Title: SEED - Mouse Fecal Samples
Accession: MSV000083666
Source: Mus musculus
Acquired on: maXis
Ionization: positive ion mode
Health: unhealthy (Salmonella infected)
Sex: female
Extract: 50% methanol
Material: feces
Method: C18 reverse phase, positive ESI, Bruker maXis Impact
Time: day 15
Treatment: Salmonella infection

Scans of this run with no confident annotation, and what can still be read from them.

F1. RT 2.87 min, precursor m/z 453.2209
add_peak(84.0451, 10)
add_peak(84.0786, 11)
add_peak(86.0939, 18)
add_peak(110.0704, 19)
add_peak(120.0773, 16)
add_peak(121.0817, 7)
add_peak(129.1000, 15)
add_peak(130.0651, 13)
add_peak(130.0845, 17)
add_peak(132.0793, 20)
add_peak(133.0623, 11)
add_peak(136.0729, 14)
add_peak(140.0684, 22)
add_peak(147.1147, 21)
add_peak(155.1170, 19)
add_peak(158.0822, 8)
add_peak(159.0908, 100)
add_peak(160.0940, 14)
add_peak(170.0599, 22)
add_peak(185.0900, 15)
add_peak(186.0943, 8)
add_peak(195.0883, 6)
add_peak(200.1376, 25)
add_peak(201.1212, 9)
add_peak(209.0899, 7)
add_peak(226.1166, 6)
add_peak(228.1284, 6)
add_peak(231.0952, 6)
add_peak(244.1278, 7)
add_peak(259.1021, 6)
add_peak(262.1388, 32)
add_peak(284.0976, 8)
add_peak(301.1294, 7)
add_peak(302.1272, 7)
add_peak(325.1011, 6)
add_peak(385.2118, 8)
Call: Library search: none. No formula scored well. Low-mass fragments fit 132.0793 C9H10N+, 130.0651 C9H8N+.

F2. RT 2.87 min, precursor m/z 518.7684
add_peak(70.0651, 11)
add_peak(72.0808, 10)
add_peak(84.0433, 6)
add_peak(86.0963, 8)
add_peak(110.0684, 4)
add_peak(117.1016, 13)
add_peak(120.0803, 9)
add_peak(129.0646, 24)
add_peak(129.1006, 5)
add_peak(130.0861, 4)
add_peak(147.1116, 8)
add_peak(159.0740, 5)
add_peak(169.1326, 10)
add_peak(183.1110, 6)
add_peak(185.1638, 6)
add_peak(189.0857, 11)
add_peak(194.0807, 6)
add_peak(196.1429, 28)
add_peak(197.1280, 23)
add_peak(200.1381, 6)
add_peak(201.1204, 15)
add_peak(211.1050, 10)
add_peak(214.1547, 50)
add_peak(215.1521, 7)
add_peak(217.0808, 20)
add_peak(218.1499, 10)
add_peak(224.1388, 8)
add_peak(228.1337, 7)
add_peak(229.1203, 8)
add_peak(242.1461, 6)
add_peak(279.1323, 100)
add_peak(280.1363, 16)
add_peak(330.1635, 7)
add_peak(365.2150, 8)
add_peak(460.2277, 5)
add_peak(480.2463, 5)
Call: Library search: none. No formula scored well. Low-mass fragments fit 129.0646 C5H9N2O2+, 120.0803 C8H10N+, 117.1016 C5H13N2O+, 86.0963 C5H12N+, 84.0433 C4H6NO+, 72.0808 C4H10N+, 70.0651 C4H8N+.

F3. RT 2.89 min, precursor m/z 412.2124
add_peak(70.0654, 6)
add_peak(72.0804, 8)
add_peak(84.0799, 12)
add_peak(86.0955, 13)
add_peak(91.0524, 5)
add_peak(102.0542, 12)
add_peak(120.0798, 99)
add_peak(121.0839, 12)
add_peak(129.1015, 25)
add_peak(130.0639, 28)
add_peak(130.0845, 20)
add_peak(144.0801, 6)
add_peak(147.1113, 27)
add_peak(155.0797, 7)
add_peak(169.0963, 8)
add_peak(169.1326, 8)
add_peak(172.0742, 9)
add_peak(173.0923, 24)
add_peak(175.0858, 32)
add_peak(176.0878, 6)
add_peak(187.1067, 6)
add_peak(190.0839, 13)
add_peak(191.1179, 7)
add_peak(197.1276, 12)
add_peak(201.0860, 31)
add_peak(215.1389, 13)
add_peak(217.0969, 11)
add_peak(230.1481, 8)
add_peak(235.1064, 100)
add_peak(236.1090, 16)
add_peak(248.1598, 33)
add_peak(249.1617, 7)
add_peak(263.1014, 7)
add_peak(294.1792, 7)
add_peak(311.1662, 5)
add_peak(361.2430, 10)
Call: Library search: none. No formula scored well. Low-mass fragments fit 147.1113 C6H15N2O2+, 144.0801 C10H10N+, 130.0639 C9H8N+, 120.0798 C8H10N+, 102.0542 C4H8NO2+, 86.0955 C5H12N+, 84.0799 C5H10N+, 72.0804 C4H10N+, 70.0654 C4H8N+. Commonly read as 130.0639 (indole methylene), 120.0798 (phenylalanine immonium), though other structures fit.

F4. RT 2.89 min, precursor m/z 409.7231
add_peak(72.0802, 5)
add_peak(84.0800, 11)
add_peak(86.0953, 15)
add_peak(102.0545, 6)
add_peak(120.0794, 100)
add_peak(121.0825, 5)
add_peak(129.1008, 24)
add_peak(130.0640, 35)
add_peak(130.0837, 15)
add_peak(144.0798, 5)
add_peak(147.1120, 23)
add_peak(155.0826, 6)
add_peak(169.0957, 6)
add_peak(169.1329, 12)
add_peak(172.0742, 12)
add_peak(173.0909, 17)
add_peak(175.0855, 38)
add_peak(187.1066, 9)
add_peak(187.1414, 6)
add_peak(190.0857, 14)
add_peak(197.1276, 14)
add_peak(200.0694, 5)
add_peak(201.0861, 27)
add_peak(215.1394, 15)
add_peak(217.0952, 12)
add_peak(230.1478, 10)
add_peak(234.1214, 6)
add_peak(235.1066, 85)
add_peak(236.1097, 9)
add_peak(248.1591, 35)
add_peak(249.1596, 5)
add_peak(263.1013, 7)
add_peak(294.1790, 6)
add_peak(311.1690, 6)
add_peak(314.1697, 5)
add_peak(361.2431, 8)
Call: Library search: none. No formula scored well. Low-mass fragments fit 169.1329 C9H17N2O+, 144.0798 C10H10N+, 130.0640 C9H8N+, 120.0794 C8H10N+, 102.0545 C4H8NO2+, 86.0953 C5H12N+, 84.0800 C5H10N+, 72.0802 C4H10N+. Commonly read as 130.0640 (indole methylene), 120.0794 (phenylalanine immonium), 86.0953 (leucine or isoleucine immonium), though other structures fit.

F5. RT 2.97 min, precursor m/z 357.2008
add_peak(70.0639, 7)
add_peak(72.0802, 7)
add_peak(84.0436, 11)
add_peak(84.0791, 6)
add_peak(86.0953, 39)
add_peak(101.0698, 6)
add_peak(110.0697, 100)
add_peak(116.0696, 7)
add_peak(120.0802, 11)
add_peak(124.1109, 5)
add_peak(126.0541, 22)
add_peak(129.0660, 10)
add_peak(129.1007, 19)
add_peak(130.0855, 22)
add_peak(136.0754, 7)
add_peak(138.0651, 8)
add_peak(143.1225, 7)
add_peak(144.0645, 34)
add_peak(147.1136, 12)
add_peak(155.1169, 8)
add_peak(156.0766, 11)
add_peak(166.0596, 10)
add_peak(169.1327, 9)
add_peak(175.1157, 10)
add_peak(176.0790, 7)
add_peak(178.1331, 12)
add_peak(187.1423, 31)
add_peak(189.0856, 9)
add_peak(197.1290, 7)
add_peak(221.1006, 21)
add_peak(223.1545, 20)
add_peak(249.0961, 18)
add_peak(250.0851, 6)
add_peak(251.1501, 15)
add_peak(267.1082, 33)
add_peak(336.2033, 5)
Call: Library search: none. No formula scored well. Low-mass fragments fit 144.0645 C6H10NO3+, 136.0754 C8H10NO+, 124.1109 C8H14N+, 120.0802 C8H10N+, 116.0696 C5H10NO2+, 101.0698 C4H9N2O+, 86.0953 C5H12N+, 84.0791 C5H10N+, 84.0436 C4H6NO+, 72.0802 C4H10N+, 70.0639 C4H8N+. Commonly read as 86.0953 (leucine or isoleucine immonium), though other structures fit.

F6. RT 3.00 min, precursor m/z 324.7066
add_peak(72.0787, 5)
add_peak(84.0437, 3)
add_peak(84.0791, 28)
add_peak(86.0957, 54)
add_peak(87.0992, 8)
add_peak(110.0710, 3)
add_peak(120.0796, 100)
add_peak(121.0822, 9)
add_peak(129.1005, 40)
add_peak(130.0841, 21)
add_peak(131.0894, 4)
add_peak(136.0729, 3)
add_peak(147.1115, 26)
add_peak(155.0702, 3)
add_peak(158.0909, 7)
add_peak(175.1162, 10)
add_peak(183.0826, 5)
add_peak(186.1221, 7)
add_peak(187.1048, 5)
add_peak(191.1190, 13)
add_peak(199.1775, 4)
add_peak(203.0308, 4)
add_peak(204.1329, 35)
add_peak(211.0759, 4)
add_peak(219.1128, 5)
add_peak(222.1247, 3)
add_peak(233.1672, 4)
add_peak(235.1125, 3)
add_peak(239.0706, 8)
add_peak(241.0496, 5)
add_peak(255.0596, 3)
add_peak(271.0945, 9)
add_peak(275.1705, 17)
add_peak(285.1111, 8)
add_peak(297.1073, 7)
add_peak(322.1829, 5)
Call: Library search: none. No formula scored well. Low-mass fragments fit 120.0796 C8H10N+, 86.0957 C5H12N+, 84.0791 C5H10N+. Commonly read as 120.0796 (phenylalanine immonium), 86.0957 (leucine or isoleucine immonium), 84.0791 (lysine or pipecolate immonium), though other structures fit.

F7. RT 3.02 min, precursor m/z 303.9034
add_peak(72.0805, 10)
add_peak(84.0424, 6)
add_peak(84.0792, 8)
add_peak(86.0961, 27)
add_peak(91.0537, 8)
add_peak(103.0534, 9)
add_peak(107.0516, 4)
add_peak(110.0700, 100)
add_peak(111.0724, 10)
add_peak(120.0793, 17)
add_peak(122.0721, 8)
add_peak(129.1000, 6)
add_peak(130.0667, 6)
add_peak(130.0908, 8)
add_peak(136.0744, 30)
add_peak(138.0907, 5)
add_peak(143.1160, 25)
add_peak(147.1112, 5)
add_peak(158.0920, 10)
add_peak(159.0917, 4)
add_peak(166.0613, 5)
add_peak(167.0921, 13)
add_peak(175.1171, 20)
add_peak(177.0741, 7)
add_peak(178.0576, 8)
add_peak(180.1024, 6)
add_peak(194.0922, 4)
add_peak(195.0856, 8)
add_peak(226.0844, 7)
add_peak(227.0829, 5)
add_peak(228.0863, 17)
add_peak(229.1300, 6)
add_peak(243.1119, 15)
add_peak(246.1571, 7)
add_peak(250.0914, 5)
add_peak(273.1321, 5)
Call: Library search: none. No formula scored well. Low-mass fragments fit 103.0534 C8H7+, 91.0537 C7H7+, 86.0961 C5H12N+, 84.0792 C5H10N+, 72.0805 C4H10N+. Commonly read as 86.0961 (leucine or isoleucine immonium), though other structures fit.

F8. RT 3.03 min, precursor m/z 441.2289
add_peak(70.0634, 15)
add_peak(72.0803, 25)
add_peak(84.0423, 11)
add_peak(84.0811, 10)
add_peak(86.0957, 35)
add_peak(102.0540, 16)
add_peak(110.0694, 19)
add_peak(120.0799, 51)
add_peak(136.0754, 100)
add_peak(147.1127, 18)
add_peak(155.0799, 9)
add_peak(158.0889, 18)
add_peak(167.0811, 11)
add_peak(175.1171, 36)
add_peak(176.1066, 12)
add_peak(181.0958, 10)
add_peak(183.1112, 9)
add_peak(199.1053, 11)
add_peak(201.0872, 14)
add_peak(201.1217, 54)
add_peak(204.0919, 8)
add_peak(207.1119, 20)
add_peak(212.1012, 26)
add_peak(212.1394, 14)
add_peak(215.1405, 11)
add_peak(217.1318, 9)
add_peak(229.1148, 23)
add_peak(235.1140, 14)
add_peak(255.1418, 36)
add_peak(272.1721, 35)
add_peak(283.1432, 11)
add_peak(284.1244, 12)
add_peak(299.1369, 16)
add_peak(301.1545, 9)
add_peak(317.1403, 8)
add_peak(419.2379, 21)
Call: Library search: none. No formula scored well. Low-mass fragments fit 136.0754 C8H10NO+, 120.0799 C8H10N+, 102.0540 C4H8NO2+, 86.0957 C5H12N+, 84.0811 C5H10N+, 72.0803 C4H10N+, 70.0634 C4H8N+. Commonly read as 136.0754 (tyrosine immonium), 120.0799 (phenylalanine immonium), 86.0957 (leucine or isoleucine immonium), though other structures fit.

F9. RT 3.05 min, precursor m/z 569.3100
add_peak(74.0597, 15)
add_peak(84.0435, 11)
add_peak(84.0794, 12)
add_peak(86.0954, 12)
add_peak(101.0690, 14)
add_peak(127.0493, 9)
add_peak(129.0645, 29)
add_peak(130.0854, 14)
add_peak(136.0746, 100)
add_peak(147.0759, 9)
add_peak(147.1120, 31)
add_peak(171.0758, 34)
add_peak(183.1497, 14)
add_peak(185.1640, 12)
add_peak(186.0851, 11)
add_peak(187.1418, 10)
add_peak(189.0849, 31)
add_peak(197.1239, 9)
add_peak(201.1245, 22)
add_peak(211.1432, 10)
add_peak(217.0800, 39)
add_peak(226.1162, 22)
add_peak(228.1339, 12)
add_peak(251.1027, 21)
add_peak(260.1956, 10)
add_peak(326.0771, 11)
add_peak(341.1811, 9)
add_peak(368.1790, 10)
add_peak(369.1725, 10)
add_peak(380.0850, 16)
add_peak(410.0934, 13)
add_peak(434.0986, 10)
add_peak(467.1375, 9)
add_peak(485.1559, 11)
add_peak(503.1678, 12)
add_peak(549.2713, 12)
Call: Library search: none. No formula scored well. Low-mass fragments fit 129.0645 C5H9N2O2+, 101.0690 C4H9N2O+, 86.0954 C5H12N+, 84.0794 C5H10N+, 84.0435 C4H6NO+, 74.0597 C3H8NO+.

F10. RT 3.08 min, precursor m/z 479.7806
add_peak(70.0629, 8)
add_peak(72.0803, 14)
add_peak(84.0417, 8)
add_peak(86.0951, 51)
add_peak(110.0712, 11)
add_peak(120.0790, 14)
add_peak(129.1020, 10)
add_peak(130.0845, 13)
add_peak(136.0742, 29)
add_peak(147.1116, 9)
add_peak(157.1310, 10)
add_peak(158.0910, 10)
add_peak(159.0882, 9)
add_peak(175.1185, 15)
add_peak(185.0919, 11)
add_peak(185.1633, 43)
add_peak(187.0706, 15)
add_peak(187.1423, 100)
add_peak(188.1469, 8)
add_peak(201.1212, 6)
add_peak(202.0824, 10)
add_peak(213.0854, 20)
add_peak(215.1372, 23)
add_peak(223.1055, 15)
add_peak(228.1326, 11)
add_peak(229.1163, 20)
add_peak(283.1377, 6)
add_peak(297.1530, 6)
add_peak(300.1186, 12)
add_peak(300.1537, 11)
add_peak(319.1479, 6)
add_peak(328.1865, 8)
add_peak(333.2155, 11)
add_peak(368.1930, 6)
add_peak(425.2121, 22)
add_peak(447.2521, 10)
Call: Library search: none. No formula scored well. Low-mass fragments fit 129.1020 C6H13N2O+, 86.0951 C5H12N+, 72.0803 C4H10N+. Commonly read as 86.0951 (leucine or isoleucine immonium), though other structures fit.

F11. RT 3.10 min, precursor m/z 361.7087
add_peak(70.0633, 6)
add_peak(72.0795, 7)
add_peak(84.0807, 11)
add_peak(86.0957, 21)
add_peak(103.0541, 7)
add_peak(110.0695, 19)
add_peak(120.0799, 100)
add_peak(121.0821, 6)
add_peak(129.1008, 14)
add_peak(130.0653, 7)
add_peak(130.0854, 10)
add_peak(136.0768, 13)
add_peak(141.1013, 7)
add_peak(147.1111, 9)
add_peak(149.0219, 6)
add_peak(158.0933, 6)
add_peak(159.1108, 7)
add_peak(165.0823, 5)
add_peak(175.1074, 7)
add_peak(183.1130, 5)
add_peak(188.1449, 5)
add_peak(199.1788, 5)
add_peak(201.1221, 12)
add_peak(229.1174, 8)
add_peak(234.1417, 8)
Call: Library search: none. No formula scored well. Low-mass fragments fit 147.1111 C6H15N2O2+, 130.0653 C9H8N+, 120.0799 C8H10N+, 103.0541 C8H7+, 86.0957 C5H12N+, 84.0807 C5H10N+, 72.0795 C4H10N+. Commonly read as 120.0799 (phenylalanine immonium), 86.0957 (leucine or isoleucine immonium), though other structures fit.

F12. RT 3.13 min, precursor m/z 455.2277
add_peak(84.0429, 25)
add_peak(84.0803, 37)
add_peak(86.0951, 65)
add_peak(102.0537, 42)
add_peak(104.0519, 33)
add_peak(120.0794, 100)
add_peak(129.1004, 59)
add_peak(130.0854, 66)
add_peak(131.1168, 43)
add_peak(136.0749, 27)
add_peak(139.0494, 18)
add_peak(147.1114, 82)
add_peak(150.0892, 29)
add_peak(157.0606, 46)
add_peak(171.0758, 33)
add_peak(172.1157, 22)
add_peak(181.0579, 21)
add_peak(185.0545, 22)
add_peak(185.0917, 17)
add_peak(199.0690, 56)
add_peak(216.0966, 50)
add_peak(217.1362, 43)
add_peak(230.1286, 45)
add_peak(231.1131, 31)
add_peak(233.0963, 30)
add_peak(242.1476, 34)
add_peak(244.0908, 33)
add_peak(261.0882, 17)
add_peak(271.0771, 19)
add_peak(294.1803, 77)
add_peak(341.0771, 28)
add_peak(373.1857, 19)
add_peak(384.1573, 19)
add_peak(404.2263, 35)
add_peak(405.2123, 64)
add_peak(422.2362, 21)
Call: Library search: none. No formula scored well. Low-mass fragments fit 147.1114 C6H15N2O2+, 120.0794 C8H10N+, 102.0537 C4H8NO2+, 86.0951 C5H12N+, 84.0803 C5H10N+. Commonly read as 120.0794 (phenylalanine immonium), 86.0951 (leucine or isoleucine immonium), 84.0803 (lysine or pipecolate immonium), though other structures fit.

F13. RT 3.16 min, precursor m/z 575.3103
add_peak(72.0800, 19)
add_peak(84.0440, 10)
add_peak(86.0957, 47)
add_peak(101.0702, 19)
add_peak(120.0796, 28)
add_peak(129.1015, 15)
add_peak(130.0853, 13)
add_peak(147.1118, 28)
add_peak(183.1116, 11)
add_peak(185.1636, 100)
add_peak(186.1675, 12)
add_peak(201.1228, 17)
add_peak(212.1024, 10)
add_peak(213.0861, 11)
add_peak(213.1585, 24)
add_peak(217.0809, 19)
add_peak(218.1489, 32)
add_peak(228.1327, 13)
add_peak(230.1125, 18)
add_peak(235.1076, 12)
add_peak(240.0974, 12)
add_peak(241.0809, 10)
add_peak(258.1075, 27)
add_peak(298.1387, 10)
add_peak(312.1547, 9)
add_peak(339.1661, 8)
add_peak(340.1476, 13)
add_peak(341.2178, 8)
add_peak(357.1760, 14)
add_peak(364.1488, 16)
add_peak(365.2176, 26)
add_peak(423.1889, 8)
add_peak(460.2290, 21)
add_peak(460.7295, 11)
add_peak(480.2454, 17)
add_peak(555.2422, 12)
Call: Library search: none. No formula scored well. Low-mass fragments fit 120.0796 C8H10N+, 101.0702 C4H9N2O+, 86.0957 C5H12N+, 84.0440 C4H6NO+, 72.0800 C4H10N+. Commonly read as 120.0796 (phenylalanine immonium), 86.0957 (leucine or isoleucine immonium), though other structures fit.

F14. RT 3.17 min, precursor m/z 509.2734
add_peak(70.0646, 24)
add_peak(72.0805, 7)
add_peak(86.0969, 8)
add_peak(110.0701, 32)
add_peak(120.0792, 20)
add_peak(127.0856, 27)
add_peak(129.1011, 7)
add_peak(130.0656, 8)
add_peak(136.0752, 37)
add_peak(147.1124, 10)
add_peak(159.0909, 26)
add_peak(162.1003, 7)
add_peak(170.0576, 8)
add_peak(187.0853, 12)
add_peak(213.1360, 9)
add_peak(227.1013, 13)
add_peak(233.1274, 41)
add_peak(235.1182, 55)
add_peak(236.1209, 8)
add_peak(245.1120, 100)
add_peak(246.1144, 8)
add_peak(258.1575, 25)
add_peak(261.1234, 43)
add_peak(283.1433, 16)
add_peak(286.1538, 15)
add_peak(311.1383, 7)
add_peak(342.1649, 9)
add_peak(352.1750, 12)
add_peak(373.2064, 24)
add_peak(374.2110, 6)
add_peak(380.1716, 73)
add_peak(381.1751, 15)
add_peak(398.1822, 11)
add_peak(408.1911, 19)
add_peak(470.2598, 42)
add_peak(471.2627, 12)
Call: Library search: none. No formula scored well. Low-mass fragments fit 136.0752 C8H10NO+, 86.0969 C5H12N+, 72.0805 C4H10N+, 70.0646 C4H8N+. Commonly read as 136.0752 (tyrosine immonium), 70.0646 (proline immonium), though other structures fit.

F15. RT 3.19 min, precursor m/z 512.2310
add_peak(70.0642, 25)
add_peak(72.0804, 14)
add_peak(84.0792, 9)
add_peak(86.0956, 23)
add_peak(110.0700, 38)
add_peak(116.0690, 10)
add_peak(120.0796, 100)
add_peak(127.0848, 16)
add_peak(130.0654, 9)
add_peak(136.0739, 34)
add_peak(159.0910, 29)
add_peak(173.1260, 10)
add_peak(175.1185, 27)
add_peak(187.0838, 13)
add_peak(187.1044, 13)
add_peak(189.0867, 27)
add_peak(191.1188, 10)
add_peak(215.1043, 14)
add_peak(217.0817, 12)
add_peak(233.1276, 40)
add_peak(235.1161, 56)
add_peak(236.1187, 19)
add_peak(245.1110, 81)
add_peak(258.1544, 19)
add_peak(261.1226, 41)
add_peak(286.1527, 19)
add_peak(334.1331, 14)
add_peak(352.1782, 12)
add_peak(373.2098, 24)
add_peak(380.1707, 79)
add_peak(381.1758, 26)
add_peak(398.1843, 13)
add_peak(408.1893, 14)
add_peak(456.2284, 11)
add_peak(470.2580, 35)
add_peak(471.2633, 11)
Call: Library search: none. No formula scored well. Low-mass fragments fit 120.0796 C8H10N+, 116.0690 C5H10NO2+, 86.0956 C5H12N+, 84.0792 C5H10N+, 72.0804 C4H10N+, 70.0642 C4H8N+. Commonly read as 120.0796 (phenylalanine immonium), 86.0956 (leucine or isoleucine immonium), 70.0642 (proline immonium), though other structures fit.

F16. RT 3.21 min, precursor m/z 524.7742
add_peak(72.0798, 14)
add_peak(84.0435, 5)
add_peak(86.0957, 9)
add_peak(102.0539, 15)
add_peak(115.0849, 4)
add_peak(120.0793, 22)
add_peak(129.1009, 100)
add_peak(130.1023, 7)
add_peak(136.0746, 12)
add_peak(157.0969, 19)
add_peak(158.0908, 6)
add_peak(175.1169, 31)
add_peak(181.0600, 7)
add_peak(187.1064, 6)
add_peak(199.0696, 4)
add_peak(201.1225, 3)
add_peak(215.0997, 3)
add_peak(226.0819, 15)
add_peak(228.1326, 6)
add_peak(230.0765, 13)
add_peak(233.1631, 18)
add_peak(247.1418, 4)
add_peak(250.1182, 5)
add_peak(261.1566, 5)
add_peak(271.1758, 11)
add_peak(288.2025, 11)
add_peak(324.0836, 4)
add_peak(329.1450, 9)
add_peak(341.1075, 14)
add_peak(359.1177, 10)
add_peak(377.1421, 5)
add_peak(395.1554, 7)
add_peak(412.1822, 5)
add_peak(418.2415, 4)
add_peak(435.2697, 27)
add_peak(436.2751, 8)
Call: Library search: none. No formula scored well. Low-mass fragments fit 120.0793 C8H10N+, 102.0539 C4H8NO2+, 86.0957 C5H12N+, 72.0798 C4H10N+. Commonly read as 120.0793 (phenylalanine immonium), though other structures fit.
